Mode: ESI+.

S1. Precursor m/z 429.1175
**s >33%** 385.093 [C20H17O8+],429.119 [precursor]
**m 8-33%** 193.050 [C10H9O4+],341.066 [C18H13O7+],359.076
**w <8%** 57.071,81.034,81.070,112.010,121.007,149.024 [C8H5O3+],165.092 [C10H13O2+],237.075,271.282,313.070,369.195,383.101,385.187,411.248
Which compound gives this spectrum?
Likely formula C22H20O9 ([M+H]+, ion C22H21O9+). Class: Carboxylic acids and derivatives. (p = 0.81). Eluted at 11.6 min.
Candidates for C22H20O9 [M+H]+, with the chance of each: O=C1OCCOCCOC(=O)c2cccc(c2)C(=O)OCCOC(=O)c2cccc1c2: 0.27; O=C1OCCOCCOC(=O)c2ccc(cc2)C(=O)OCCOC(=O)c2ccc1cc2: 0.27; something else: 0.46

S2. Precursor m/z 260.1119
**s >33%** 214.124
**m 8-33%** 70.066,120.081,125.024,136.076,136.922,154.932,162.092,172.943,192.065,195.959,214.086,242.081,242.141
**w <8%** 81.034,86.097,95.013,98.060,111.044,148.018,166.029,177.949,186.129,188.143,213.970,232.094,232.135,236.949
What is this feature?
Low-mass fragments fit 136.076 C8H10NO+, 125.024 C6H5O3+, 120.081 C8H10N+, 111.044 C6H7O2+, 98.060 C5H8NO+, 95.013 C5H3O2+, 86.097 C5H12N+, 81.034 C5H5O+. Formula: undetermined. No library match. Eluted at 11.6 min.

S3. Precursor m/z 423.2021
**s >33%** 280.145 [C17H18N3O+]
**m 8-33%** 227.082 [C13H11N2O2+],306.152,333.208
**w <8%** 81.035 [C5H5O+],163.077 [C10H11O2+],279.770,306.116,308.137,321.731,381.816,390.063
What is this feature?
[M+H]+ of C23H26N4O4; probably Cc1nc(C(=O)NC(C(=O)N2CCCC2C(=O)O)C(C)C)cc2c1[nH]c1ccccc12 or a near isomer. Class: Harmala alkaloids. (p = 0.74). Eluted at 11.6 min.
Candidates for C23H26N4O4 [M+H]+, with the chance of each: Cc1nc(C(=O)NC(C(=O)N2CCCC2C(=O)O)C(C)C)cc2c1[nH]c1ccccc12: 0.74; something else: 0.26

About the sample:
Source given for the study: cereal vinegar sediment (food)
Acquired on: Q Exactive HF-X
Preparation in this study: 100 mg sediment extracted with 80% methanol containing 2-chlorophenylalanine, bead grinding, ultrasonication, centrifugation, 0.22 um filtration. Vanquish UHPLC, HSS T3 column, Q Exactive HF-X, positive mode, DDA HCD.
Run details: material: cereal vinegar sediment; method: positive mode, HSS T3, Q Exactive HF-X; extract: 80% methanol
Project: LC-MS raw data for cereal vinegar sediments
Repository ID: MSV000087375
